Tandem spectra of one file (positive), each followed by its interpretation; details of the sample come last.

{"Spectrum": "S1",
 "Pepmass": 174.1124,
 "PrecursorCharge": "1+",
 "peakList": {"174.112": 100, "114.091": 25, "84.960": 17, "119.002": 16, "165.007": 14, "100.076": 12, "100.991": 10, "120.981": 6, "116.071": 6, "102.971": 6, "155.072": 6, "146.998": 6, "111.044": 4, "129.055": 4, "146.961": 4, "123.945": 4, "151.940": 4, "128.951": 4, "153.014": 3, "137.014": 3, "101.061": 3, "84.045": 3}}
Likely formula C8H15NO3 ([M+H]+, ion C8H16NO3+). Retention 0.4 min.

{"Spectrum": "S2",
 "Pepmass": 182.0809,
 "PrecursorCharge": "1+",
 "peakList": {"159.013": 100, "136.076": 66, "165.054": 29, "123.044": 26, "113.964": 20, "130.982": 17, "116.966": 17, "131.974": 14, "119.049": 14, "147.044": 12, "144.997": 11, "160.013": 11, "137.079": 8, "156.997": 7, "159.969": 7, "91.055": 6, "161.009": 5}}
Ion formula C9H12NO3+; adduct and structure open. This scan alone may not settle the call. Much of the strong signal is not assigned to this ion. Retention 0.4 min.

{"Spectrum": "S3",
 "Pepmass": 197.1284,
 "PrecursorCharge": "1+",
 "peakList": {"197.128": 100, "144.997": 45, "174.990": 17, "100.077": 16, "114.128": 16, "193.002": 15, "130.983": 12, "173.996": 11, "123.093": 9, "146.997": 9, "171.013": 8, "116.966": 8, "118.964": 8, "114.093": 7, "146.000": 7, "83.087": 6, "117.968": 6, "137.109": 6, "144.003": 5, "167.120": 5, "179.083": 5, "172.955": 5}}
Ion formula probably C10H17N2O2+. This scan alone may not settle the call. Retention 0.5 min.

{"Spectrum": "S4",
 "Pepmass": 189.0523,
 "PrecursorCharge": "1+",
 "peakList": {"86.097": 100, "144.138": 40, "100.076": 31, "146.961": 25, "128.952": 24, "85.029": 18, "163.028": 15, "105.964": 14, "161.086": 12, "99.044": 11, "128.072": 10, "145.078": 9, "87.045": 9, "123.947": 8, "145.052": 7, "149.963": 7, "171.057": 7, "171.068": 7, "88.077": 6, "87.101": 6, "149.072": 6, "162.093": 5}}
Low-mass fragments fit 87.045 C4H7O2+, 85.029 C4H5O2+. No formula scored well. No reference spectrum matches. Retention 0.5 min.

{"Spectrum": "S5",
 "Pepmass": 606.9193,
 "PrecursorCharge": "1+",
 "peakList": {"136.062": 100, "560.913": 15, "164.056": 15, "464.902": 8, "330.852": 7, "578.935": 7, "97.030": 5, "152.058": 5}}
Mass differences fit CH2O2 to 560.913. Low-mass fragments fit 97.030 C5H5O2+. No formula scored well. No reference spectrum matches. Retention 0.5 min.

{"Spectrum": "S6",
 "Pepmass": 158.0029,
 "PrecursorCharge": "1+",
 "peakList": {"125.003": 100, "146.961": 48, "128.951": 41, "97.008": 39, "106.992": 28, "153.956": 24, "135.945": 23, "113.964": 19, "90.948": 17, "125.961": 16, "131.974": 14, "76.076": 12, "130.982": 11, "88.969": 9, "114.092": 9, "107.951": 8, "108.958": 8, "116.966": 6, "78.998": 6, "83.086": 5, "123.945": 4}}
Likely inorganic or metal-containing ion. This scan alone may not settle the call. (p = 0.78). Retention 0.5 min.

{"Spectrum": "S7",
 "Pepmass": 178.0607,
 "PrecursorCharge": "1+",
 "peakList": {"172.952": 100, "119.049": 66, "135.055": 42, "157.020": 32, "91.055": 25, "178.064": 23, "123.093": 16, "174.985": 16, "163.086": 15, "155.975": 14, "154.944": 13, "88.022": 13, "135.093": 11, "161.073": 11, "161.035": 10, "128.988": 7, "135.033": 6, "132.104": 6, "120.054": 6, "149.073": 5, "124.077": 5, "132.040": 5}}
Likely formula C8H7N3O2 ([M+H]+, ion C8H8N3O2+). Retention 0.5 min.

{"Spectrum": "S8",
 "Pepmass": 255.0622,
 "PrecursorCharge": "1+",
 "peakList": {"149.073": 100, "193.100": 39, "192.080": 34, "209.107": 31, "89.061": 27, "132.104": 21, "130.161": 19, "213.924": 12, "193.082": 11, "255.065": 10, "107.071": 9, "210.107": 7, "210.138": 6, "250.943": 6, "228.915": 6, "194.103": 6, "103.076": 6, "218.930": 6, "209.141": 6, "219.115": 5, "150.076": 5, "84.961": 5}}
Low-mass fragments fit 89.061 C4H9O2+. No formula scored well. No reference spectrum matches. Retention 0.5 min.

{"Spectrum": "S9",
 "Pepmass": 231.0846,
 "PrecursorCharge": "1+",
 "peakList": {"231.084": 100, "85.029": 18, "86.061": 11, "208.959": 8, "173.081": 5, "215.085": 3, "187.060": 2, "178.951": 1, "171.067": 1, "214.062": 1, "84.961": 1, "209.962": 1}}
Ion formula probably C9H12N4NaO2+. This scan alone may not settle the call. (p = 0.76). Retention 0.5 min.
Annotated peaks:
  85.029 C4H5O2+
  86.061 C4H8NO+
  171.067 C9H7N4+ loss of H5NaO2
  173.081 C7H10N4Na+ loss of C2H2O2
  187.060 C7H8N4NaO+ loss of C2H4O
  231.084 C9H12N4NaO2+ (precursor)

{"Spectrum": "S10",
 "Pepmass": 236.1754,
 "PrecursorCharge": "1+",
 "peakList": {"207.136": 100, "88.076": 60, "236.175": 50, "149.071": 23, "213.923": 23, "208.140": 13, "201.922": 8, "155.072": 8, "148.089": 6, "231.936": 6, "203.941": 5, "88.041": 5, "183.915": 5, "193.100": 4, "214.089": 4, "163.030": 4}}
Low-mass fragments fit 88.076 C4H10NO+. Ranked ion formulas (unconfirmed): C13H22N3O+, score 0.18. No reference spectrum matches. Retention 0.6 min.

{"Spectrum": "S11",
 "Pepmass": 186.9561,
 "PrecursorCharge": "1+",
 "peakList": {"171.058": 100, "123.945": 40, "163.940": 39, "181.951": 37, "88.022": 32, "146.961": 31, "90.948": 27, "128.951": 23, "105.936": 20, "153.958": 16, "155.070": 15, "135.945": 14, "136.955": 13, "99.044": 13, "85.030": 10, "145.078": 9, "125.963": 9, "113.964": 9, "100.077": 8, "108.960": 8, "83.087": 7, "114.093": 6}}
Likely inorganic or metal-containing ion. (p = 0.80). Retention 0.6 min.

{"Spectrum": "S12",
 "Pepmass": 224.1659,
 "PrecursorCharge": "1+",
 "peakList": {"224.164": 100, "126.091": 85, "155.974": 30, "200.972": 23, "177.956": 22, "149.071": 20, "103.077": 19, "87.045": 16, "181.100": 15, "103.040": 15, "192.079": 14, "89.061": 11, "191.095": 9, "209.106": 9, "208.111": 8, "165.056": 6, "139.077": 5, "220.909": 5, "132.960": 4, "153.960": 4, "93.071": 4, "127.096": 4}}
Ion formula probably C13H22NO2+. Retention 0.6 min.

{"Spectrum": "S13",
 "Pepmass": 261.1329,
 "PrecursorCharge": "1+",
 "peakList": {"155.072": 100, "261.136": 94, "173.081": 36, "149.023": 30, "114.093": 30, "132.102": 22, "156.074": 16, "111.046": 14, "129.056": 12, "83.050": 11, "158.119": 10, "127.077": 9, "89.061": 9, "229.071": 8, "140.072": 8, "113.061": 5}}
Probably not a sample metabolite as such: magnesium adduct ion, MgC12H19N3O2+. (p = 0.65). Retention 0.6 min.

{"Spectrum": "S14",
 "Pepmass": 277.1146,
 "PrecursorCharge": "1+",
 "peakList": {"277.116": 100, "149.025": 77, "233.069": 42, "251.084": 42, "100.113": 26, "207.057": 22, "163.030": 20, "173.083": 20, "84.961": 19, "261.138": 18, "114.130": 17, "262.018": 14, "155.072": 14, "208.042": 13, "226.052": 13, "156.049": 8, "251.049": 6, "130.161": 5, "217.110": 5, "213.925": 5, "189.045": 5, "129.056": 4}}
Ion formula C12H18N2NaO4+; adduct and structure open. This ion alone may not settle the call. Retention 0.6 min.

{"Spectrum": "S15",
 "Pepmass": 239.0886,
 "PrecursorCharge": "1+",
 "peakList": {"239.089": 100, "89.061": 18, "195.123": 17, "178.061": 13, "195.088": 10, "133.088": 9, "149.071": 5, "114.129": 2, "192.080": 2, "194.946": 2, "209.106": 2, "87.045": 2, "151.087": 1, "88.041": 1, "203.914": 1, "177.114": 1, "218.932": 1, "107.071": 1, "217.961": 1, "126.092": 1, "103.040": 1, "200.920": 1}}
[M+Na]+ of C10H16O5; best candidate, uncertain: Lactone G (AA-DEG), O=C1CCCCC(=O)OCCOCCO1. This ion alone may not settle the call. (p = 0.58). Retention 0.6 min.
Annotated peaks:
  87.045 C4H7O2+
  89.061 C4H9O2+
  103.040 C4H7O3+
  107.071 C4H11O3+
  239.089 C10H16NaO5+ (precursor)

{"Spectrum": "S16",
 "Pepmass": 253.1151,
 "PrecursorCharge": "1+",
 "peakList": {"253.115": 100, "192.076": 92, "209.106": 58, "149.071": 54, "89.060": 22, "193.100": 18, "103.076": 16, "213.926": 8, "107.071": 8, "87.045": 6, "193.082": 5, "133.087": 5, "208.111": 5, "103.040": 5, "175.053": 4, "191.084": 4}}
Low-mass fragments fit 107.071 C4H11O3+, 89.060 C4H9O2+, 87.045 C4H7O2+. No formula scored well. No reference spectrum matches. Retention 0.6 min.

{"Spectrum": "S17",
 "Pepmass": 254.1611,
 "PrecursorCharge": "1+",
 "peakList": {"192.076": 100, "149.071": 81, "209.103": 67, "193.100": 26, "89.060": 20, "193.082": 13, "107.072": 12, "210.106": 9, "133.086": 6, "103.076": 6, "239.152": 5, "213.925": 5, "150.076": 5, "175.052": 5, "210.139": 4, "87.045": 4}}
Mass differences fit C2H7N to 209.103. Low-mass fragments fit 89.060 C4H9O2+. No formula scored well. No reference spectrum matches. Retention 0.6 min.

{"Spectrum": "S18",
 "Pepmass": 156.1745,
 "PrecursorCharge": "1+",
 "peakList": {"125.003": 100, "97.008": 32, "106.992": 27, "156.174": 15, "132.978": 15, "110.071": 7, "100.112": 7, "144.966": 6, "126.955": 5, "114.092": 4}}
Ion formula C10H22N+; adduct and structure open. Much of the strong signal is not assigned to this ion. Retention 0.6 min.

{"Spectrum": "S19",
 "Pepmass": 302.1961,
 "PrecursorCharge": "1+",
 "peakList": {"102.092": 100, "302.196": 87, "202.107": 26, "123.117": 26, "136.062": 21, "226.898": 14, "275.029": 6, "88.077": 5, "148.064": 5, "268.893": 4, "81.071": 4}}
[M+H]+ of C15H27NO5; best candidate, uncertain: CC1(C)CC(OC(=O)CCC(=O)O)CC(C)(C)N1CCO. (p = 0.58). Retention 0.7 min.
Structure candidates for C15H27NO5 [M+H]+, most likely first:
  CC1(C)CC(OC(=O)CCC(=O)O)CC(C)(C)N1CCO, p=58%
  CC1(C)CC(O)CC(C)(C)N1CCOC(=O)CCC(=O)O, p=5%
  CCON1C(C)(C)CC(OC(=O)CCC(=O)O)CC1(C)C, p=4%
  CC(O)N1C(C)(C)CC(OC(=O)CCC(=O)O)CC1(C)C, p=3%
  not listed, p=30%
Annotated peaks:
  81.071 C6H9+
  88.077 C4H10NO+
  102.092 C5H12NO+
  123.117 C9H15+
  136.062 C4H10NO4+
  202.107 C9H16NO4+
  302.196 C15H28NO5+ (precursor)

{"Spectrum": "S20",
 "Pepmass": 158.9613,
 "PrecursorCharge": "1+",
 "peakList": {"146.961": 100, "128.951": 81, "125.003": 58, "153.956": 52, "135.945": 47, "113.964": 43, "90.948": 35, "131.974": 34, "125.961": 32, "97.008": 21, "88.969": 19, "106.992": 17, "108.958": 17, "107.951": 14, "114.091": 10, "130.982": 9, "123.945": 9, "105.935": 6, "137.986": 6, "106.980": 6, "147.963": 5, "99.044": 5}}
Likely inorganic or metal-containing ion. (p = 0.80). Retention 0.7 min.

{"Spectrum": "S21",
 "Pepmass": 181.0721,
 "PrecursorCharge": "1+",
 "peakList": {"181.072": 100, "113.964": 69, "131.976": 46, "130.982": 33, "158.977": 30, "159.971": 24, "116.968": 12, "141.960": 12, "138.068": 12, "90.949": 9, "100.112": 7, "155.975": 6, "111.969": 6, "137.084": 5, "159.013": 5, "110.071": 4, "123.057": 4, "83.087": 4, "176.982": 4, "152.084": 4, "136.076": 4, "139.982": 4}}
Likely formula C7H8N4O2 ([M+H]+, ion C7H9N4O2+). Much of the strong signal is not assigned to this ion. Retention 0.7 min.

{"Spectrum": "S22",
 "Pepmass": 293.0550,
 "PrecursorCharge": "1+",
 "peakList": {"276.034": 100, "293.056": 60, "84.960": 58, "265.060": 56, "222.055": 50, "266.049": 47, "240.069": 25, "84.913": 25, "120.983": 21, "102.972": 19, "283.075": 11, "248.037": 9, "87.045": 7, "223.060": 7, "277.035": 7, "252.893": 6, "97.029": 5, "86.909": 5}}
Probably not a sample metabolite as such: iron adduct ion, FeC10H18N2O3Na+. (p = 0.80). Retention 0.7 min.

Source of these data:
Sample origin: Homo sapiens
Instrument: Q Exactive
Preparation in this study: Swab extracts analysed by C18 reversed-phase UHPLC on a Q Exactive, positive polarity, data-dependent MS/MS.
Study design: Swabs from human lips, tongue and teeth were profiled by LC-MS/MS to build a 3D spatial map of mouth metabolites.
Method: C18 RP-UHPLC, Q Exactive, positive mode
Material: mouth swab
Data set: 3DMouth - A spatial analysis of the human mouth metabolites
Tags: Human, Swab, Mouth, Teeth
MassIVE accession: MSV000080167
